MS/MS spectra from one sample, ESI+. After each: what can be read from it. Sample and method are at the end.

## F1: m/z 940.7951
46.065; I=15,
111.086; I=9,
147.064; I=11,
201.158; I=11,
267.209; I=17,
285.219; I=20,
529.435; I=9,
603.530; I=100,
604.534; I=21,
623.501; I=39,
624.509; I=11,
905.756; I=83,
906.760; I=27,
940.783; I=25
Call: Precursor loses H2O + NH3 to 905.756. By mass alone: 46.065 C2H8N+.

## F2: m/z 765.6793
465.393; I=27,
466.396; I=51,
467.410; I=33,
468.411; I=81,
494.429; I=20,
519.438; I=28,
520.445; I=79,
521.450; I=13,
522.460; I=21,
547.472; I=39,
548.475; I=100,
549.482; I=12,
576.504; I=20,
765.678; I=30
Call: No confident match or formula.

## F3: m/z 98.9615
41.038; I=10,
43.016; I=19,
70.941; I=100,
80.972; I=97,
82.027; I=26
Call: Reads as inorganic or metal-containing ion.

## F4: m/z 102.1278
41.040; I=11,
44.050; I=20 <C2H6N+>,
46.065; I=40 <C2H8N+>,
57.070; I=4 <C4H9+>,
58.065; I=100 <C3H8N+>,
70.065; I=3,
72.081; I=23 <C4H10N+>,
72.937; I=2,
74.097; I=67 <C4H12N+>,
83.929; I=2,
102.128; I=86 <precursor>
Call: Likely Triethylamine, CCN(CC)CC (C6H15N, [M+H]+). Class: Organonitrogen compounds.
Possible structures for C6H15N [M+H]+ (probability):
- Triethylamine, CCN(CC)CC (0.80)
- not listed (0.20)

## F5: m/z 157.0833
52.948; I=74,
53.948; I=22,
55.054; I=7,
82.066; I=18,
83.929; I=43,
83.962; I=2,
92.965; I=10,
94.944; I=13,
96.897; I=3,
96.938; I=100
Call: Reads as inorganic or metal-containing ion.

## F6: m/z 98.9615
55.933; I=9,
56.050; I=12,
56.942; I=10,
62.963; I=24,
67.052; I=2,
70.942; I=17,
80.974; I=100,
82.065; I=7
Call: Reads as inorganic or metal-containing ion.

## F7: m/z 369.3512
57.069; I=31 <C4H9+>,
81.071; I=18,
83.086; I=28,
95.085; I=59 <C7H11+>,
107.086; I=31 <C8H11+>,
109.101; I=55 <C8H13+>,
111.117; I=31 <C8H15+>,
135.116; I=48 <C10H15+>,
147.115; I=58,
215.180; I=20,
243.210; I=21 <C18H27+>,
257.221; I=24,
259.241; I=34 <C19H31+>,
369.351; I=100 <precursor>
Call: [M+H-2H2O]+ of C27H48O2; a weak lead is 5-beta-cholestan-3-beta,6-beta-diol, CC(C)CCCC(C)C1CCC2C3CC(O)C4CC(O)CCC4(C)C3CCC12C or something close to it. Class: Steroids and steroid derivatives.
Possible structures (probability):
- Cholesterol, CC(C)CCCC(C)C1CCC2C3CC=C4CC(O)CCC4(C)C3CCC12C as [M+H-H2O]+ (0.30)
- 5-beta-cholestan-3-beta,6-beta-diol, CC(C)CCCC(C)C1CCC2C3CC(O)C4CC(O)CCC4(C)C3CCC12C as [M+H-2H2O]+ (0.05)
- not listed (0.65)

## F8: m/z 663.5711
71.086; I=3,
95.086; I=4,
109.102; I=3,
135.118; I=5,
149.129; I=2,
161.132; I=6 <C12H17+>,
165.164; I=3,
189.162; I=4,
229.191; I=3,
277.216; I=24 <C18H29O2+>,
278.218; I=3,
295.227; I=21 <C18H31O3+>,
369.351; I=100 <C27H45+>,
370.353; I=8
Call: Likely formula C45H74O3 ([M+H]+, ion C45H75O3+). Class: Steroids and steroid derivatives.
Possible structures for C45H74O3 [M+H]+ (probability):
- CCCCCc1oc(CCCCCCC(=O)OC2CCC3(C)C(=CCC4C3CCC3(C)C(C(C)CCCC(C)C)CCC43)C2)c(C)c1C (0.14)
- not listed (0.86)

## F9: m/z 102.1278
41.039; I=11 <C3H5+>,
44.050; I=9 <C2H6N+>,
46.028; I=4,
46.066; I=28 <C2H8N+>,
57.069; I=2,
58.065; I=100 <C3H8N+>,
67.936; I=2,
72.081; I=13 <C4H10N+>,
73.936; I=2,
74.097; I=47 <C4H12N+>,
87.067; I=5,
102.127; I=48 <precursor>
Call: Likely Triethylamine, CCN(CC)CC (C6H15N, [M+H]+). Class: Organonitrogen compounds.
Possible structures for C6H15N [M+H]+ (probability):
- Triethylamine, CCN(CC)CC (0.80)
- not listed (0.20)

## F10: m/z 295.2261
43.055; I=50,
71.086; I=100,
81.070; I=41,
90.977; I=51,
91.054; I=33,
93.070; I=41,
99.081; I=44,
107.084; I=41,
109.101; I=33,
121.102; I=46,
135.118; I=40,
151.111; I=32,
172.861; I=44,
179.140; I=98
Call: By mass alone: 109.101 C8H13+, 93.070 C7H9+, 91.054 C7H7+, 81.070 C6H9+.

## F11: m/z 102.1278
44.050; I=24 <C2H6N+>,
46.065; I=42 <C2H8N+>,
56.049; I=4,
57.070; I=10 <C4H9+>,
58.066; I=100 <C3H8N+>,
60.081; I=2,
72.045; I=3,
72.081; I=30 <C4H10N+>,
73.088; I=5,
74.097; I=94 <C4H12N+>,
84.936; I=3,
102.128; I=64 <precursor>
Call: Likely Triethylamine, CCN(CC)CC (C6H15N, [M+H]+). Class: Organonitrogen compounds.
Possible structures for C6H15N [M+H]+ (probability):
- Triethylamine, CCN(CC)CC (0.80)
- not listed (0.20)

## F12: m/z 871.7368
81.069; I=12 <C6H9+>,
100.111; I=51,
137.094; I=6,
179.143; I=14 <C12H19O+>,
259.206; I=6 <C18H27O+>,
277.215; I=47 <C18H29O2+>,
278.219; I=5,
577.518; I=82 <C37H69O4+>,
578.520; I=12,
589.483; I=74 <C37H65O5+>,
590.476; I=6,
615.497; I=100 <C39H67O5+>,
616.499; I=15,
804.554; I=6
Call: Ion formula probably C55H99O7+.

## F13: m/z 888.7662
147.116; I=7 <C11H15+>,
259.203; I=7,
277.215; I=100 <C18H29O2+>,
278.219; I=9,
466.752; I=6,
575.493; I=6,
577.515; I=69,
578.515; I=13 <C36H68NO4+>,
589.483; I=72 <C37H65O5+>,
590.483; I=13,
615.498; I=80 <C39H67O5+>,
616.501; I=11,
871.738; I=60 <C55H99O7+>,
872.740; I=14
Call: Likely formula C55H98O7 ([M+NH4]+, ion C55H102NO7+). Class: Glycerolipids.

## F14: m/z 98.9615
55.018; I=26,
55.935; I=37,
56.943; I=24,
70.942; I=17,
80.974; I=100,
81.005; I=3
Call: Reads as inorganic or metal-containing ion.

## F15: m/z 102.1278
41.039; I=14 <C3H5+>,
45.034; I=2,
46.029; I=4,
46.065; I=29 <C2H8N+>,
56.943; I=2,
57.033; I=2,
57.069; I=4 <C4H9+>,
57.936; I=2,
58.065; I=100 <C3H8N+>,
72.081; I=20 <C4H10N+>,
74.097; I=44 <C4H12N+>,
102.127; I=64 <precursor>
Call: Likely Triethylamine, CCN(CC)CC (C6H15N, [M+H]+). Class: Organonitrogen compounds.
Possible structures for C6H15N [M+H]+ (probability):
- Triethylamine, CCN(CC)CC (0.80)
- not listed (0.20)

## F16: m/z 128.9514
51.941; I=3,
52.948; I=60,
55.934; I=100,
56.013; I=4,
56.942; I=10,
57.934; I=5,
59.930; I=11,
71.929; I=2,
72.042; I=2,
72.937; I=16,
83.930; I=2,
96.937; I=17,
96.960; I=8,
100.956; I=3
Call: Reads as inorganic or metal-containing ion.

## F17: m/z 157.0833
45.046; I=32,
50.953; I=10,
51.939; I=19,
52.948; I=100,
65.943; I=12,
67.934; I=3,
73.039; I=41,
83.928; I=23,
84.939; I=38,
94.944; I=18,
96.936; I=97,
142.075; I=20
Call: Reads as inorganic or metal-containing ion.

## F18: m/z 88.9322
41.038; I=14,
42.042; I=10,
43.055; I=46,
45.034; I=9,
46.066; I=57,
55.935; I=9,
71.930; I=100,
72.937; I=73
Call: Reads as iron adduct ion (FeHO2+).

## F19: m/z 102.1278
41.039; I=26 <C3H5+>,
44.050; I=21 <C2H6N+>,
46.065; I=67 <C2H8N+>,
57.069; I=8 <C4H9+>,
57.934; I=10,
58.065; I=100 <C3H8N+>,
58.994; I=3,
70.064; I=4,
72.043; I=2,
72.081; I=12 <C4H10N+>,
73.089; I=2,
73.938; I=5,
74.096; I=65 <C4H12N+>,
102.127; I=73 <precursor>
Call: Likely Triethylamine, CCN(CC)CC (C6H15N, [M+H]+). Class: Organonitrogen compounds.
Possible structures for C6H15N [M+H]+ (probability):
- Triethylamine, CCN(CC)CC (0.80)
- not listed (0.20)

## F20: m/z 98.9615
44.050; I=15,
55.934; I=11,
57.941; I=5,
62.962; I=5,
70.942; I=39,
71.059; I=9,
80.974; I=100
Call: Reads as inorganic or metal-containing ion.

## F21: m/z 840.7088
119.085; I=9 <C9H11+>,
203.179; I=14 <C15H23+>,
257.214; I=11 <C18H27N+•>,
263.235; I=16,
269.225; I=15 <C20H29+>,
287.236; I=15 <C20H31O+>,
519.438; I=100 <C33H59O4+>,
543.438; I=36 <C35H59O4+>,
547.475; I=23 <C38H61NO+•>,
573.488; I=13 <C37H65O4+>,
599.500; I=10 <C39H67O4+>,
623.506; I=23,
823.679; I=28 <C53H91O6+>,
824.668; I=11
Call: Ion formula probably C53H94NO6+.

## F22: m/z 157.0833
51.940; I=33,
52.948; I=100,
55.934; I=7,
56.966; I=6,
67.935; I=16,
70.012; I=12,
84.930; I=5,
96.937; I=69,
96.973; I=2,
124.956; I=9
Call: Reads as inorganic or metal-containing ion.

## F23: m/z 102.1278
41.038; I=6 <C3H5+>,
43.055; I=2,
44.049; I=14 <C2H6N+>,
46.030; I=10,
46.065; I=90 <C2H8N+>,
57.069; I=11 <C4H9+>,
58.065; I=100 <C3H8N+>,
59.073; I=2,
72.081; I=25 <C4H10N+>,
73.085; I=4,
74.097; I=87 <C4H12N+>,
74.933; I=3,
102.128; I=76 <precursor>
Call: Likely Triethylamine, CCN(CC)CC (C6H15N, [M+H]+). Class: Organonitrogen compounds.
Possible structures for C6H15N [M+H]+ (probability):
- Triethylamine, CCN(CC)CC (0.80)
- not listed (0.20)

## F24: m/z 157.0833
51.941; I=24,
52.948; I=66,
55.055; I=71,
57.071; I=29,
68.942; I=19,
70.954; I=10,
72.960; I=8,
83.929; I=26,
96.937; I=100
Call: Reads as inorganic or metal-containing ion.

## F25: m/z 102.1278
41.039; I=17 <C3H5+>,
44.021; I=3,
44.050; I=6 <C2H6N+>,
46.029; I=3,
46.066; I=47 <C2H8N+>,
57.070; I=10 <C4H9+>,
57.935; I=5,
58.065; I=100 <C3H8N+>,
72.080; I=15 <C4H10N+>,
73.936; I=5,
74.060; I=2,
74.096; I=83 <C4H12N+>,
86.062; I=3,
102.128; I=70 <precursor>
Call: Likely Triethylamine, CCN(CC)CC (C6H15N, [M+H]+). Class: Organonitrogen compounds.
Possible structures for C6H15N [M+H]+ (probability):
- Triethylamine, CCN(CC)CC (0.80)
- not listed (0.20)

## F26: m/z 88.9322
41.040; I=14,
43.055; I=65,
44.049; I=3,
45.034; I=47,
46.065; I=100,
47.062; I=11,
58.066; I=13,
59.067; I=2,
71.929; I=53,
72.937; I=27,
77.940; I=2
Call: Reads as iron adduct ion (FeHO2+).

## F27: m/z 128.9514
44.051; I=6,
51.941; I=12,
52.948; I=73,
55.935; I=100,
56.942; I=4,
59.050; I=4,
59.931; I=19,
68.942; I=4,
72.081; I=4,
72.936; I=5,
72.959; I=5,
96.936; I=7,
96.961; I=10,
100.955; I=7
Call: Reads as inorganic or metal-containing ion.

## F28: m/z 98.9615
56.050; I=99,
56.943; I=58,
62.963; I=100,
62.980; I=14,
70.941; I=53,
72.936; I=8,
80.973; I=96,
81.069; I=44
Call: Reads as inorganic or metal-containing ion.

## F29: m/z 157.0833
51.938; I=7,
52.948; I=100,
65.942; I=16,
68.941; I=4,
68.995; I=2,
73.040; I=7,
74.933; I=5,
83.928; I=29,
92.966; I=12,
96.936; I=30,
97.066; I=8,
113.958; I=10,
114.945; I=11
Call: Reads as inorganic or metal-containing ion.

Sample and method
Sample origin: Homo sapiens
Acquired on: 6545 Q-TOF LC/MS
Dataset: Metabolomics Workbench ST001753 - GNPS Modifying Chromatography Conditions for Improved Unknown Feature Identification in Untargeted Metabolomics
